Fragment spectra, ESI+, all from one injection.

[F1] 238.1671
TALL: 179.1192 [C10H15N2O+ (*CCCc1cnc(C(C)C)c(=O)[nH]1)] | MEDIUM: 163.0890 [C9H11N2O+ (C2H9N3 lost)], 164.0959, 177.1039 [C10H13N2O+ (CH7N3 lost)], 161.1082 [C10H13N2+ (CH7N3O lost)] | SHORT: 165.0997, 180.1216, 149.0731 [C8H9N2O+ (C3H11N3 lost)], 151.1259, 145.0793, 149.1102, 150.0804, 151.0888
Call: Likely Argvalin, CC(C)c1ncc(CCCN=C(N)N)[nH]c1=O (C11H19N5O, [M+H]+). Likely class: Diazines. Confidence 0.78. Retention time: 161 s.
Possible structures for C11H19N5O [M+H]+ (probability): Argvalin, CC(C)c1ncc(CCCN=C(N)N)[nH]c1=O: 0.78; something else: 0.22

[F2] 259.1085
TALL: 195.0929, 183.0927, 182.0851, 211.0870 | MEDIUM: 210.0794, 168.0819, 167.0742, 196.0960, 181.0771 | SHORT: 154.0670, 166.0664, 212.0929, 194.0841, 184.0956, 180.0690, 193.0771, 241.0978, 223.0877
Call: Reads as calcium adduct ion (CaC10H21NO4+). Confidence 0.84. Retention time: 193 s.

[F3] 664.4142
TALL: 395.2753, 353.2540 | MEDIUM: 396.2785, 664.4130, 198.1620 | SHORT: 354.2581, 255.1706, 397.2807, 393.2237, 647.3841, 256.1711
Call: Formula candidates: C35H58N3O9+, score 0.12. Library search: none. Retention time: 363 s.

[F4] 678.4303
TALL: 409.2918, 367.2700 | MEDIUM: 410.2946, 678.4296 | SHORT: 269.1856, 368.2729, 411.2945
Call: Formula candidates: C34H65NO10P+, score 0.28. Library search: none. Retention time: 401 s.

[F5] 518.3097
TALL: 518.3081 [precursor], 413.2664 | MEDIUM: 500.2993 [C27H43NNaO6+ (H2O lost)], 414.2681 | SHORT: 482.2876, 502.2598, 456.3079 [C26H43NNaO4+ (CH2O3 lost)]
Call: [M+Na]+ of C27H45NO7; probably Ser-CA, CC(CCC(=O)NC(CO)C(=O)O)C1CCC2C3C(O)CC4CC(O)CCC4(C)C3CC(O)C12C or a near isomer. Confidence 0.90. Retention time: 581 s.
Possible structures for C27H45NO7 [M+Na]+ (probability): Ser-CA, CC(CCC(=O)NC(CO)C(=O)O)C1CCC2C3C(O)CC4CC(O)CCC4(C)C3CC(O)C12C: 0.26; something else: 0.74

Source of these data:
Organism: Streptomyces
Mass spectrometer: Bruker maXis ESI Quadrupole TOF
Extract: methanol, solid phase extraction
Medium: YPM agar
Material: agar culture extract
